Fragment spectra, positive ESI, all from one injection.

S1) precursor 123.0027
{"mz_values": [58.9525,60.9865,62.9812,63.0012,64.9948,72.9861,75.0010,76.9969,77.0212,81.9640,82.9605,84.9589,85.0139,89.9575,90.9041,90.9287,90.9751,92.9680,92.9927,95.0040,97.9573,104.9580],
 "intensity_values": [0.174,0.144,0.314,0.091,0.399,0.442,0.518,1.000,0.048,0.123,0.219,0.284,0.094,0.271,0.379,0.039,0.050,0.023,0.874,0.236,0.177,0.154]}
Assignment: Reads as inorganic or metal-containing ion. A better scan would help confirm this. tR 555 s.

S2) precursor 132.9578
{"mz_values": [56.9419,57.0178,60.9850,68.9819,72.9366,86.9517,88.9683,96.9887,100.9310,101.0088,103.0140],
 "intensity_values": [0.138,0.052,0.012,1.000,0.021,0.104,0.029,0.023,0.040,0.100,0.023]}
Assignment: Reads as inorganic or metal-containing ion. tR 557 s.

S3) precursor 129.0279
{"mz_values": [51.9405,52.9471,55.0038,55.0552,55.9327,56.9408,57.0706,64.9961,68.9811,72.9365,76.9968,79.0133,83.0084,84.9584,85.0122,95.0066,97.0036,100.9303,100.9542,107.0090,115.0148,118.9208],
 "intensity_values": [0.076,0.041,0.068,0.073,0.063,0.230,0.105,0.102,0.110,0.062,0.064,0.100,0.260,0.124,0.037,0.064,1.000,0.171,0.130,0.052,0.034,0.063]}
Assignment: Reads as inorganic or metal-containing ion. A better scan would help confirm this. tR 557 s.

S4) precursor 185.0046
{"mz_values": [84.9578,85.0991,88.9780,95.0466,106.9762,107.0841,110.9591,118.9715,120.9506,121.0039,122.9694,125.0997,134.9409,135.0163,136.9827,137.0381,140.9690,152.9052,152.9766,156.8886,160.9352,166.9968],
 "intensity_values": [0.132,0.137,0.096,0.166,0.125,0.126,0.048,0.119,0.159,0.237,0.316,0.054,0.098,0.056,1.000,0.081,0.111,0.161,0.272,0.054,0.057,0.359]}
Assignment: Reads as inorganic or metal-containing ion. tR 558 s.

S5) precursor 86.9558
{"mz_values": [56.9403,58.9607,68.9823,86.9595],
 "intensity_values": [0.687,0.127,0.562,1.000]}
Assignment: Reads as inorganic or metal-containing ion. tR 559 s.

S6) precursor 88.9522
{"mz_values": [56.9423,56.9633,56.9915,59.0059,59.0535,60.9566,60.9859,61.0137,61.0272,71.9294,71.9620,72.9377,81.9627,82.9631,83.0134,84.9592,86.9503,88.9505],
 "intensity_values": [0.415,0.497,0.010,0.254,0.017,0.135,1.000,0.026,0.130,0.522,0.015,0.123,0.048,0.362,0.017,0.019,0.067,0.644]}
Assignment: Reads as inorganic or metal-containing ion. tR 565 s.

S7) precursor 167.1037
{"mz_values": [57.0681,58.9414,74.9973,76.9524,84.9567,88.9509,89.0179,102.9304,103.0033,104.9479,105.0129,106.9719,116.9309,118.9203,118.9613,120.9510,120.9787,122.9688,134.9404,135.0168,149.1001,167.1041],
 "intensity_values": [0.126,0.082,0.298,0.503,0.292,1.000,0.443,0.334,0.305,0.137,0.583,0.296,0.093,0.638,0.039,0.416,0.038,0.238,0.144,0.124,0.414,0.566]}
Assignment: Best ion formula, uncertain: C8H16NaO2+. Another ion of the same compound would help confirm this. Some main peaks are unassigned, so the spectrum may be mixed. tR 566 s.

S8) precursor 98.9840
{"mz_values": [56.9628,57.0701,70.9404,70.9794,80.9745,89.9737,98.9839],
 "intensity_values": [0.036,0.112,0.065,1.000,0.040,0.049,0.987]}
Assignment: Reads as inorganic or metal-containing ion. tR 573 s.

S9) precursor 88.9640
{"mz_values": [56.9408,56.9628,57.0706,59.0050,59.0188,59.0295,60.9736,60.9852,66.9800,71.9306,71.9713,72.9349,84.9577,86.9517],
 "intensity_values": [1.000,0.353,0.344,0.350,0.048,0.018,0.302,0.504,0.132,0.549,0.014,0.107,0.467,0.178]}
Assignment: Reads as inorganic or metal-containing ion. tR 575 s.

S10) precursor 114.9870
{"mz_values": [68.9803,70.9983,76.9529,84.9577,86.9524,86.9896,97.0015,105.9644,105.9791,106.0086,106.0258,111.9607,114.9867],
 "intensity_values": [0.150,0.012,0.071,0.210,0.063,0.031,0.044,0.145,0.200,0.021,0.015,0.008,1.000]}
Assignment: Reads as inorganic or metal-containing ion. A better scan would help confirm this. tR 583 s.

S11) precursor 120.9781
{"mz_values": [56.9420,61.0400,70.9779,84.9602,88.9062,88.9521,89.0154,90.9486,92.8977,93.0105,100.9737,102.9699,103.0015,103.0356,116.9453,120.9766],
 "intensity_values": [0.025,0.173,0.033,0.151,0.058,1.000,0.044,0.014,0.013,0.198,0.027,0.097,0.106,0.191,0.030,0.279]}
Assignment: Neutral losses: CH4O to 88.9521. Formula: undetermined. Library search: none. tR 584 s.

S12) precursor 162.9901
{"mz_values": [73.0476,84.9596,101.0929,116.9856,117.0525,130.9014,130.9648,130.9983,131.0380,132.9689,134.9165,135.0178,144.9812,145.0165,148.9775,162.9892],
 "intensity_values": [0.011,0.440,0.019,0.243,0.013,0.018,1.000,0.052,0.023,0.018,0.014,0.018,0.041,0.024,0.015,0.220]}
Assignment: Reads as inorganic or metal-containing ion. tR 584 s.

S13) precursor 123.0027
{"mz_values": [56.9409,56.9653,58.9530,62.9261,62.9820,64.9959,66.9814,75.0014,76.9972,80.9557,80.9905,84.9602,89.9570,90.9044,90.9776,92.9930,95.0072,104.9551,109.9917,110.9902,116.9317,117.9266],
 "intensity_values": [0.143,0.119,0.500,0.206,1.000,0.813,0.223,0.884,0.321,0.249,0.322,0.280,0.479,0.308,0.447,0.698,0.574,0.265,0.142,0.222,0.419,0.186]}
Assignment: Reads as inorganic or metal-containing ion. A better scan would help confirm this. tR 585 s.

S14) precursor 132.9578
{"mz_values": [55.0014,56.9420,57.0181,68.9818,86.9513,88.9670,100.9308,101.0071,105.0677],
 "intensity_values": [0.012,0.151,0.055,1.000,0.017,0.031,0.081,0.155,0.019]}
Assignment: Reads as inorganic or metal-containing ion. tR 589 s.

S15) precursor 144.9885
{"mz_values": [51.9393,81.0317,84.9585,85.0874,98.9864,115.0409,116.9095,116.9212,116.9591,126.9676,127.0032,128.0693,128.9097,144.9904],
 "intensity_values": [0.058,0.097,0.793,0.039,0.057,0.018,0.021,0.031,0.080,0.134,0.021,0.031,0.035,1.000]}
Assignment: Reads as inorganic or metal-containing ion. tR 589 s.

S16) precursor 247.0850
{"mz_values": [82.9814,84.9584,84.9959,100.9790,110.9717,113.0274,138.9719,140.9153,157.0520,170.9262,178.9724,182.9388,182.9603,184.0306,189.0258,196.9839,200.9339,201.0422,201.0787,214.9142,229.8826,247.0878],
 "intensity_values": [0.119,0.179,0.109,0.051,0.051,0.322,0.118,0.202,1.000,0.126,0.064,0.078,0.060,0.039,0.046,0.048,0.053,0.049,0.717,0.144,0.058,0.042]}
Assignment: Reads as calcium adduct ion (CaC9H19O5+). tR 592 s.

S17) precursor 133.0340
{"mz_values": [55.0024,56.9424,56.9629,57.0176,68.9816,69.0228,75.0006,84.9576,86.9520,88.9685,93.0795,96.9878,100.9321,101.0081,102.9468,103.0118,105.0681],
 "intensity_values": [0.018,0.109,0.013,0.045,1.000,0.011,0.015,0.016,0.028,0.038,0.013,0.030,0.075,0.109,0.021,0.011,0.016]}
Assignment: Reads as magnesium adduct ion (MgC3H9O4+). tR 597 s.

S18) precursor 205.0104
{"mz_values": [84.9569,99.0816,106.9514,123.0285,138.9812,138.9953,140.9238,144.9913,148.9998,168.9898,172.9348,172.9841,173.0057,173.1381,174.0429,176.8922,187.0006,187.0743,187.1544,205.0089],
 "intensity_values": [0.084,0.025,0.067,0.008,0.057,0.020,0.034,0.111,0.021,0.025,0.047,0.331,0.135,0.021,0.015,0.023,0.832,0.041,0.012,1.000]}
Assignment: Neutral losses: H2O to 187.0006, CH4O to 172.9841. Candidate ion formulas, none certain: C3H10O8P+ (48% of fragment height). The first would be C3H9O8P as [M+H]+. Assuming C3H10O8P+: fragments: 187.0006 C3H8O7P+, 172.9841 C2H6O7P+, 144.9913 CH6O6P+, 106.9514 CO4P+. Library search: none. tR 600 s.

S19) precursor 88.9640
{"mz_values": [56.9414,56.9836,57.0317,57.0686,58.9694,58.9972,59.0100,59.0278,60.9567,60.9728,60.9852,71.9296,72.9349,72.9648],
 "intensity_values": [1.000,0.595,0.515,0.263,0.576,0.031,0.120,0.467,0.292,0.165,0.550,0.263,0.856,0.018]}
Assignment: Reads as inorganic or metal-containing ion. A better scan would help confirm this. tR 601 s.

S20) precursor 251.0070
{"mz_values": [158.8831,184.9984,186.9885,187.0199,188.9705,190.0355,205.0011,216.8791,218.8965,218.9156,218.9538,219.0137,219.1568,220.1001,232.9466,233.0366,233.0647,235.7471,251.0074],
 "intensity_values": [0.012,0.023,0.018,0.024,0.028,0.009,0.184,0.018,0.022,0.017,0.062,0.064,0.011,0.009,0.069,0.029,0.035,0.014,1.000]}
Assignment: Reads as inorganic or metal-containing ion. A better scan would help confirm this. tR 602 s.

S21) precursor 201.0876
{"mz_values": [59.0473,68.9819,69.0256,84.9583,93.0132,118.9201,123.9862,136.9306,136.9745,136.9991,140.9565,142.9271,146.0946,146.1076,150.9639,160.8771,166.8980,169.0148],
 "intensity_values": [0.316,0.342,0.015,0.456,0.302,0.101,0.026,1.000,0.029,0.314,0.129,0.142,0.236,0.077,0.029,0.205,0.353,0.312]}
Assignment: Best ion formula, uncertain: C11H14NaO2+. Another ion of the same compound would help confirm this. Some main peaks are unassigned, so the spectrum may be mixed. tR 605 s.

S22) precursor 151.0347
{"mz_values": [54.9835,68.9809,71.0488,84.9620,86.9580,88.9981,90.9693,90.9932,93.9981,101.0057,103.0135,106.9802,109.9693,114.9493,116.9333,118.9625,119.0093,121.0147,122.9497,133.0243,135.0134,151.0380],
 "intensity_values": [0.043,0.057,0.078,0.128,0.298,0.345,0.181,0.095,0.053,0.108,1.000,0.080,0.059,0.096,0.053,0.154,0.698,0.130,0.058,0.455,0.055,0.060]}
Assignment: Neutral losses: H2O to 133.0243, CH4O to 119.0093. Formula: undetermined. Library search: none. tR 606 s.

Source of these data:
Mass spectrometer: 6545 Q-TOF LC/MS
Run type: blank
Dataset: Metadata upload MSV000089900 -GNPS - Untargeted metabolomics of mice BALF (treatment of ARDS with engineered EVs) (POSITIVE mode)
Tags: BALF, Mouse, ARDS, Extracellular vesicles
Repository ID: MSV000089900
